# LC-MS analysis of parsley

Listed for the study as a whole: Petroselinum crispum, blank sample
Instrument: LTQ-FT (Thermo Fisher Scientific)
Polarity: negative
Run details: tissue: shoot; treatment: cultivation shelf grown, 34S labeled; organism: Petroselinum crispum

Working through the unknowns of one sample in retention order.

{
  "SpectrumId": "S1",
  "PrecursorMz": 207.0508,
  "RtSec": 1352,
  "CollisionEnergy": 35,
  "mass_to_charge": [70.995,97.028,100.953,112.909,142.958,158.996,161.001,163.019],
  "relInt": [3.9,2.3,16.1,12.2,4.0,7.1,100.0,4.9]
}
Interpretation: Best ion formula, uncertain: C7H11O7-. Some main peaks are unassigned, so the spectrum may be mixed. The spectrum may be mixed.

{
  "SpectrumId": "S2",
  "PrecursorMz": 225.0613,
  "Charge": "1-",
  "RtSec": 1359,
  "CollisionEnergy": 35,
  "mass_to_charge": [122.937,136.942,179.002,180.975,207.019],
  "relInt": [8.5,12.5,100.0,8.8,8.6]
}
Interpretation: Best ion formula, uncertain: C7H13O8-. This scan alone may not settle the call. Some main peaks are unassigned, so the spectrum may be mixed.

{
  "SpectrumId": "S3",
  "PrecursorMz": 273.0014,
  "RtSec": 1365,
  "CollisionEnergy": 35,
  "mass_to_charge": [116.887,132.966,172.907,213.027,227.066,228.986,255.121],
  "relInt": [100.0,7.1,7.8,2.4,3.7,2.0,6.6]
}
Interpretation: Reads as inorganic or metal-containing ion.

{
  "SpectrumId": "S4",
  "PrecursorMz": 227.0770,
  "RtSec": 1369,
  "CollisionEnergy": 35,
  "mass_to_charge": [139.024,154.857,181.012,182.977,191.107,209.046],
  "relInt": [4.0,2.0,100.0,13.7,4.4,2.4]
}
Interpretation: Composition C7H15O8-; not identified further. This scan alone may not settle the call. Some main peaks are unassigned, so the spectrum may be mixed.

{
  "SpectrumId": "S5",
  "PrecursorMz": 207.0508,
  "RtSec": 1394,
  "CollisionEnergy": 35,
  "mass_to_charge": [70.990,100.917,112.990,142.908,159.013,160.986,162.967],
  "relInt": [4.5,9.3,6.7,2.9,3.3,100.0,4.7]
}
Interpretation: Best ion formula, uncertain: C7H11O7-. Some main peaks are unassigned, so the spectrum may be mixed. The spectrum may be mixed.

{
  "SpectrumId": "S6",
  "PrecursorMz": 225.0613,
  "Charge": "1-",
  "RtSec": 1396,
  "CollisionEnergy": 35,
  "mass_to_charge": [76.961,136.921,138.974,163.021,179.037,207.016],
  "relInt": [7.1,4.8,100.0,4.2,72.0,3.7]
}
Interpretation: Composition C7H13O8-; not identified further. This scan alone may not settle the call. Some main peaks are unassigned, so the spectrum may be mixed. The spectrum may be mixed.

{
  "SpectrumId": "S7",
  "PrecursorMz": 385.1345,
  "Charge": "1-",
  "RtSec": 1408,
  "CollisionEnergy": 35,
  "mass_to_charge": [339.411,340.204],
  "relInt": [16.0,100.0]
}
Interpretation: Best ion formula, uncertain: C14H25O12-. Another ion of the same compound would help confirm this. Some main peaks are unassigned, so the spectrum may be mixed.

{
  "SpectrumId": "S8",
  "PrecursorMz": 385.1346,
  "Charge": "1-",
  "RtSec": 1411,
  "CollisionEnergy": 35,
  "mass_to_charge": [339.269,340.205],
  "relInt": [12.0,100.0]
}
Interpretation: Best ion formula, uncertain: C14H25O12-. Another ion of the same compound would help confirm this. Some main peaks are unassigned, so the spectrum may be mixed.

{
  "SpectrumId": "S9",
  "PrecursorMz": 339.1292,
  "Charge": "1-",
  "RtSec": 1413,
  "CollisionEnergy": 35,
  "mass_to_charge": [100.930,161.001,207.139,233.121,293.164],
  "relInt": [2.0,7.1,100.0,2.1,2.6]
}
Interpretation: Best ion formula, uncertain: C13H23O10-. This scan alone may not settle the call. Some main peaks are unassigned, so the spectrum may be mixed.

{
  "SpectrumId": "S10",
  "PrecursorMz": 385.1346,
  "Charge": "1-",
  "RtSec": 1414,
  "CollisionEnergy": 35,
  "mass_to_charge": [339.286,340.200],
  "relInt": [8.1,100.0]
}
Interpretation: Best ion formula, uncertain: C14H25O12-. Another ion of the same compound would help confirm this. Some main peaks are unassigned, so the spectrum may be mixed.

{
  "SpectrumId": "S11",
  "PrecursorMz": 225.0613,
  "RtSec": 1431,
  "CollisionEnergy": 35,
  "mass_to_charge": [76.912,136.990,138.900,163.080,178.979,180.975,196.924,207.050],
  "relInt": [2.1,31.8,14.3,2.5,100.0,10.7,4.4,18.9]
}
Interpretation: Best ion formula, uncertain: C7H13O8-. Some main peaks are unassigned, so the spectrum may be mixed.

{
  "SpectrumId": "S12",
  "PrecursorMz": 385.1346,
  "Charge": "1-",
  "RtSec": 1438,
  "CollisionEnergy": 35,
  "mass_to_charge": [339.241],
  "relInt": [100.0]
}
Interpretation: Best ion formula, uncertain: C14H25O12-. Another ion of the same compound would help confirm this. Some main peaks are unassigned, so the spectrum may be mixed.

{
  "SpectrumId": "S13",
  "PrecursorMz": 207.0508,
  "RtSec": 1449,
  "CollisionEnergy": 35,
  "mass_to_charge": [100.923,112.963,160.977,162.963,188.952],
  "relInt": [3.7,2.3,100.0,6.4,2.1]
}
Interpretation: Best ion formula, uncertain: C7H11O7-. Some main peaks are unassigned, so the spectrum may be mixed.

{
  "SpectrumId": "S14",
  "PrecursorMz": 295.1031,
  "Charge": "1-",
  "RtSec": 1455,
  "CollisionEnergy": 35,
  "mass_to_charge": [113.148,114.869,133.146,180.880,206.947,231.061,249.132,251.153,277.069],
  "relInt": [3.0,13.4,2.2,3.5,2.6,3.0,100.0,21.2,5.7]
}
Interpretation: Composition C11H19O9-; not identified further. This scan alone may not settle the call. Some main peaks are unassigned, so the spectrum may be mixed.

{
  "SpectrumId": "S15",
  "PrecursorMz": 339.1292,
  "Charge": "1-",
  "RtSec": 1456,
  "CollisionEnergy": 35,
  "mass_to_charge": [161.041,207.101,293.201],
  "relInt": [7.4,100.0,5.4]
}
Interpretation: Best ion formula, uncertain: C13H23O10-. This scan alone may not settle the call.

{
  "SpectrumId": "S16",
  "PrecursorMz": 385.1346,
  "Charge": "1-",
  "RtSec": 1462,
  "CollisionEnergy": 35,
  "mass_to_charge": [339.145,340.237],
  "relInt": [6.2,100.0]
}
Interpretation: Best ion formula, uncertain: C14H25O12-. Another ion of the same compound would help confirm this. Some main peaks are unassigned, so the spectrum may be mixed.

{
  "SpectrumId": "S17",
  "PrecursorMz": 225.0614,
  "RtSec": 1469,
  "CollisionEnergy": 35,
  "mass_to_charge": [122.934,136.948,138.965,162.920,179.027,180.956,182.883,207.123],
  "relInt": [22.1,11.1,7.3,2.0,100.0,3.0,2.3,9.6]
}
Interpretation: Best ion formula, uncertain: C7H13O8-. Some main peaks are unassigned, so the spectrum may be mixed.

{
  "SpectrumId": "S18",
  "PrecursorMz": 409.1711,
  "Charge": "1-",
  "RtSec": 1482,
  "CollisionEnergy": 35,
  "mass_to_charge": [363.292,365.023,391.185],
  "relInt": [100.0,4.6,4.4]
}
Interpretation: Best ion formula, uncertain: C17H29O11-. This scan alone may not settle the call. Some main peaks are unassigned, so the spectrum may be mixed.

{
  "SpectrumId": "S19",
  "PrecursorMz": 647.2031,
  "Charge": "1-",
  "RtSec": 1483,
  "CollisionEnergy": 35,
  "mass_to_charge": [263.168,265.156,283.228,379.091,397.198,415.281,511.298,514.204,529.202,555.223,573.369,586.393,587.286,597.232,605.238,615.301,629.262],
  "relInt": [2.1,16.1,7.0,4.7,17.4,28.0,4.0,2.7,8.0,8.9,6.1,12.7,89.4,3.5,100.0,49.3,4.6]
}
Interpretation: Best ion formula, uncertain: C24H39O20-. This scan alone may not settle the call. Some main peaks are unassigned, so the spectrum may be mixed.
